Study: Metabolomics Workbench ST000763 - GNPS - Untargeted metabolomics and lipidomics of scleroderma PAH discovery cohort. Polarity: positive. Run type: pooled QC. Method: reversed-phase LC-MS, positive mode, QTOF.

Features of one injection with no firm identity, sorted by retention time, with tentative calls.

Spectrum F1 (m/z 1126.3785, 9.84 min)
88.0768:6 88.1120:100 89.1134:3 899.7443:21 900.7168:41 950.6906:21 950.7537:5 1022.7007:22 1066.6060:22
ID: Small ions: 88.1120 C5H14N+, 88.0768 C4H10NO+. Formula: undetermined. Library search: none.

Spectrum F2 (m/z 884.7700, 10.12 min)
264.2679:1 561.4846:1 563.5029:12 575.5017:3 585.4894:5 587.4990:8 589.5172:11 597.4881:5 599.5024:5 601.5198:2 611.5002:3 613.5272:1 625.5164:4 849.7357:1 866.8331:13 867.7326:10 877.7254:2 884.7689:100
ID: Composition C56H102NO6+; not identified further. Class: Glycerolipids.
Peak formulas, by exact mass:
- m/z 264.2679 C18H34N+
- m/z 561.4846 C36H65O4+
- m/z 563.5029 C36H67O4+
- m/z 575.5017 C37H67O4+
- m/z 585.4894 C38H65O4+
- m/z 589.5172 C38H69O4+
- m/z 597.4881 C39H65O4+
- m/z 599.5024 C39H67O4+
- m/z 601.5198 C39H69O4+
- m/z 611.5002 C40H67O4+
- m/z 625.5164 C41H69O4+
- m/z 849.7357 C56H97O5+ (H2O + NH3 lost)
- m/z 884.7689 C56H102NO6+ precursor

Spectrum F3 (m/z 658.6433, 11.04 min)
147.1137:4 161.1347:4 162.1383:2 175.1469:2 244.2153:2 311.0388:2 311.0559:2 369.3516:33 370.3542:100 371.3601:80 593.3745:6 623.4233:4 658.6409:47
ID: Tentative composition C44H82NO2+. What was isolated is the M+2 isotope of that ion.

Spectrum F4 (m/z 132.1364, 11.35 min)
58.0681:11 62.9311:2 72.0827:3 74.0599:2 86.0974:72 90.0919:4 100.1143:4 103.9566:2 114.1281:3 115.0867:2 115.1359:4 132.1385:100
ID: Small ions: 86.0974 C5H12N+. Formula: undetermined. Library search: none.

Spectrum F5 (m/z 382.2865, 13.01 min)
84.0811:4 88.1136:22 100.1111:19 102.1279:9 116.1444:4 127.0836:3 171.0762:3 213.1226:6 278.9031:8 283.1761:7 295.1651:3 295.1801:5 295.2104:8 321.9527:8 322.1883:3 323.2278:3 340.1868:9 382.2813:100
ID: Small ions: 116.1444 C7H18N+, 102.1279 C6H16N+, 100.1111 C6H14N+, 84.0811 C5H10N+. Formula: undetermined. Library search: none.

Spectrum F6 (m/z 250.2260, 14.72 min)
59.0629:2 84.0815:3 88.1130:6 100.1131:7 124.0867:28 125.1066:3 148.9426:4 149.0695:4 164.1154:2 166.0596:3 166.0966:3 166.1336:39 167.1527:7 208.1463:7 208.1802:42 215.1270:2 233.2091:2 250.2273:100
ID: Ion C15H28N3+, likely [M+H]+ of C15H27N3; structure open.
Peak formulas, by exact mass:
- m/z 84.0815 C5H10N+
- m/z 88.1130 C5H14N+
- m/z 100.1131 C6H14N+
- m/z 124.0867 C6H10N3+
- m/z 125.1066 C7H13N2+
- m/z 166.1336 C9H16N3+ (C6H12 lost)
- m/z 208.1802 C12H22N3+ (C3H6 lost)
- m/z 250.2273 C15H28N3+ precursor

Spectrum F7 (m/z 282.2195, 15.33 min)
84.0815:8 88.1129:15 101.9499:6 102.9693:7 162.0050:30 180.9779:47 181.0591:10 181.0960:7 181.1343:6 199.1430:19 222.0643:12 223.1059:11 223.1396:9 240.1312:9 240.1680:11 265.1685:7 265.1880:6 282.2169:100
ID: Small ions: 88.1129 C5H14N+, 84.0815 C5H10N+. Formula: undetermined. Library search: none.
